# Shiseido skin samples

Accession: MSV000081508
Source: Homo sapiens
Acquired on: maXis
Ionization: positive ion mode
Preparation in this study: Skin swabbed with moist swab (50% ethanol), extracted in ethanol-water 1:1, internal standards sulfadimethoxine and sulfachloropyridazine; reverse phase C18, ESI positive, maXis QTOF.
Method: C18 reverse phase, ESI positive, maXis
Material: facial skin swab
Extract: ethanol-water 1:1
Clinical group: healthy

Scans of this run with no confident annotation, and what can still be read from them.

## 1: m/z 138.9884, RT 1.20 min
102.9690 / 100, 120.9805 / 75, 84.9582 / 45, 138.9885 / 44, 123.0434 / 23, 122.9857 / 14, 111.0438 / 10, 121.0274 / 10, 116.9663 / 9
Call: Reads as inorganic or metal-containing ion. This scan alone may not settle the call. Confidence 0.76.

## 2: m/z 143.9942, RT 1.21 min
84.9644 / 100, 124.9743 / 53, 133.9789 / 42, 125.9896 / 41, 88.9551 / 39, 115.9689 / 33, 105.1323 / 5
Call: Reads as inorganic or metal-containing ion. Confidence 0.80.

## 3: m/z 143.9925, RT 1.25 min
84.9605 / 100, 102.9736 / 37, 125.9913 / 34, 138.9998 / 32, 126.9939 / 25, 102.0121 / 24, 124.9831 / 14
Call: Reads as inorganic or metal-containing ion. Confidence 0.80.

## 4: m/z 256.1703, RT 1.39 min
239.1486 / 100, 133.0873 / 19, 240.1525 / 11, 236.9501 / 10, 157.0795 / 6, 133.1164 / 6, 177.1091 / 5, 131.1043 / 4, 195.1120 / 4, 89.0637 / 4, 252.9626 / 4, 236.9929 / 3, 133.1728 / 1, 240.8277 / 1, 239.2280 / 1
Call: Tentative formulas, best first: C14H26NOS+, score 0.17.

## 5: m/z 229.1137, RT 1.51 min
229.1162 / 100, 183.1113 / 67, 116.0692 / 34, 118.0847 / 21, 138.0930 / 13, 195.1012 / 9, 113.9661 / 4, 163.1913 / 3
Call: Low-mass fragments fit 138.0930 C8H12NO+, 118.0847 C5H12NO2+, 116.0692 C5H10NO2+.

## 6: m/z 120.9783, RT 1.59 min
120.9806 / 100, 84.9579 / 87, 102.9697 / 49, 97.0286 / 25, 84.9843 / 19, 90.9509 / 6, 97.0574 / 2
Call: Reads as inorganic or metal-containing ion. Confidence 0.80.

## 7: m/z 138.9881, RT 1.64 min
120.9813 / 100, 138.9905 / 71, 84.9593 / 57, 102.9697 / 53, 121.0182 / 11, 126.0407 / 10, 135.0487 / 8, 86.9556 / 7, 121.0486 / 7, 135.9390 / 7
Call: Reads as inorganic or metal-containing ion. This scan alone may not settle the call. Confidence 0.75.

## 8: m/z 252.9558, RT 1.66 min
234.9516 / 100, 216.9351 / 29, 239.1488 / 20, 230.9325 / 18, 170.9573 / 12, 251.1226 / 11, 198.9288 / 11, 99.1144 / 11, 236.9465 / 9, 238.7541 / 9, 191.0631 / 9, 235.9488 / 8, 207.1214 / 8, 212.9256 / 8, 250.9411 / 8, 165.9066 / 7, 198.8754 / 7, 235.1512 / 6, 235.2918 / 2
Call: Reads as inorganic or metal-containing ion. Confidence 0.80.

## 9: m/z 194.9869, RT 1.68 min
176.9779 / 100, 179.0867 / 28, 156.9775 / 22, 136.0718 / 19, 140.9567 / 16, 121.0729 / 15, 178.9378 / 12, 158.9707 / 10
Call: Reads as inorganic or metal-containing ion. This scan alone may not settle the call. Confidence 0.78.

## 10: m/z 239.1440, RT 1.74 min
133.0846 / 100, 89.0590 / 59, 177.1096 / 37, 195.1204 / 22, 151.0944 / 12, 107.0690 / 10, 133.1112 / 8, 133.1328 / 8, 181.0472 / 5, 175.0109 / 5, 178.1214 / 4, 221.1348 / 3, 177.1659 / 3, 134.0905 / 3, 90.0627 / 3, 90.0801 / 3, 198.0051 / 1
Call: Low-mass fragments fit 133.1328 C6H17N2O+, 89.0590 C4H9O2+. Often a marker: 89.0590 (polyethylene glycol unit); isomers are possible.

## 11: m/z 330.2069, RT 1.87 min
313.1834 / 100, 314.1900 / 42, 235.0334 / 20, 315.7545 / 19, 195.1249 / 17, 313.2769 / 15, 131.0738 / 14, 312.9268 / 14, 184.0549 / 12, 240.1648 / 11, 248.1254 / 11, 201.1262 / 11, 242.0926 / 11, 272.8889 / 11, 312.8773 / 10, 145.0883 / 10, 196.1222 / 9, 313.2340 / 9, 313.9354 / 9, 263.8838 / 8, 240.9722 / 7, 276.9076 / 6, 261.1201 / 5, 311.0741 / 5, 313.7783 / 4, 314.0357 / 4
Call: Best ion formula, uncertain: C20H28NO3+. Confidence 0.58.
Assigned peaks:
  201.1262: C14H17O+ (loss of C6H11NO2)
  248.1254: C14H18NO3+ (loss of C6H10)
  313.1834: C20H25O3+ (loss of NH3)

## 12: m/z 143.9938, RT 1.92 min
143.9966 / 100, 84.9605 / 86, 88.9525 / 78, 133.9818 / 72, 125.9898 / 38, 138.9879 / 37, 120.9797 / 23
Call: Reads as inorganic or metal-containing ion. This scan alone may not settle the call. Confidence 0.76.

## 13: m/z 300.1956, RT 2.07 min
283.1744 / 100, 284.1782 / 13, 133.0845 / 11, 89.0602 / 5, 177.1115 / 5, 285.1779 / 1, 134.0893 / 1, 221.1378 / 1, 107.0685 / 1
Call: Best ion formula, uncertain: C19H26NO2+. Much of the strong signal is not assigned to this ion.

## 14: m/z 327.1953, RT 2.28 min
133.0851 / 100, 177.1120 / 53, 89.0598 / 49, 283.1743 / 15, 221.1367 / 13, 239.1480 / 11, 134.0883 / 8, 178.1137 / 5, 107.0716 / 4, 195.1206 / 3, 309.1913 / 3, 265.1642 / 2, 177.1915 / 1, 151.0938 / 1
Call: Low-mass fragments fit 89.0598 C4H9O2+. Often a marker: 89.0598 (polyethylene glycol unit); isomers are possible. Tentative formulas, best first: C14H32O6P+, score 0.13.

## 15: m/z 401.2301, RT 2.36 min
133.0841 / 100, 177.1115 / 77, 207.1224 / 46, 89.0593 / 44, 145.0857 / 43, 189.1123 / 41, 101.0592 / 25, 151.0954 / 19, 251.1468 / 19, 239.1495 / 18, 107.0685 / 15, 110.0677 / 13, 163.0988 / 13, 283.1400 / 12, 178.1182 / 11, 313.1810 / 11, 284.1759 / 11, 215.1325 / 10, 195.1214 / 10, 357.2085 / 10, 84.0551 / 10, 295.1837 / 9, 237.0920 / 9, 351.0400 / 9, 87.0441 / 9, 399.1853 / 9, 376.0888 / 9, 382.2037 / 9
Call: Low-mass fragments fit 107.0685 C4H11O3+, 89.0593 C4H9O2+, 87.0441 C4H7O2+. Often a marker: 89.0593 (polyethylene glycol unit); isomers are possible.

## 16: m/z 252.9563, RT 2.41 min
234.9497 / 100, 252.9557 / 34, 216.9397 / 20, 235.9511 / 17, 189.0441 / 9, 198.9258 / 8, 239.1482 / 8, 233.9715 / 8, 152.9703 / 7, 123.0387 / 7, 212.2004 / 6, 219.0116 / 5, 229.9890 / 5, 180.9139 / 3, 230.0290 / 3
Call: Reads as inorganic or metal-containing ion. Confidence 0.80.

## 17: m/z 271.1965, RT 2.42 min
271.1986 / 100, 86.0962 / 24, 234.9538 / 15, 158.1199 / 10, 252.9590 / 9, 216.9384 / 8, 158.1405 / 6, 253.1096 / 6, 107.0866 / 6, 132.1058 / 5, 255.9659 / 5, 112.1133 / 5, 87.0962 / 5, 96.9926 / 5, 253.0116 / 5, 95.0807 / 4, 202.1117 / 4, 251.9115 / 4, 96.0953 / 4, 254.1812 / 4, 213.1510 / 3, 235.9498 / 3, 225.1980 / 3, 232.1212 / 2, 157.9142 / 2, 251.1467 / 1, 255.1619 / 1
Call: Low-mass fragments fit 112.1133 C7H14N+, 107.0866 C8H11+, 86.0962 C5H12N+. Often a marker: 86.0962 (leucine or isoleucine immonium); isomers are possible.

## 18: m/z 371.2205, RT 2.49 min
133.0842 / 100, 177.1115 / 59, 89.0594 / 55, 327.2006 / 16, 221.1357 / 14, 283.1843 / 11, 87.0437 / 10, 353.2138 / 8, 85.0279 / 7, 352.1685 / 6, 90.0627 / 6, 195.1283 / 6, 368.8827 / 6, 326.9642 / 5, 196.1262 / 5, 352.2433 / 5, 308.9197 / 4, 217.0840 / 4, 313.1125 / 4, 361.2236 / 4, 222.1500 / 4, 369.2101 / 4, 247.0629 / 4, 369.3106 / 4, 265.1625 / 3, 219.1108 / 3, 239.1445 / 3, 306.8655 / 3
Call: Low-mass fragments fit 89.0594 C4H9O2+, 87.0437 C4H7O2+. Often a marker: 89.0594 (polyethylene glycol unit); isomers are possible.

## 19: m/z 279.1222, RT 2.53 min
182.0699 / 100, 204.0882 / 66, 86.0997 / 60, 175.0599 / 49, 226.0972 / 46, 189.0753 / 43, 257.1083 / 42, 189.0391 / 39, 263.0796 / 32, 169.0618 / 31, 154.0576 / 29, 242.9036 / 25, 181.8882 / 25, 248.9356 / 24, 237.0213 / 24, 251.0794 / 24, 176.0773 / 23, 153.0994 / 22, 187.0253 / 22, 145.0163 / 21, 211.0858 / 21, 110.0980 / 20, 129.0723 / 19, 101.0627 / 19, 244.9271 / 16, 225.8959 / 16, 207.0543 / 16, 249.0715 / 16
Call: Precursor loses C2H5NO2 to 204.0882. Low-mass fragments fit 110.0980 C7H12N+.
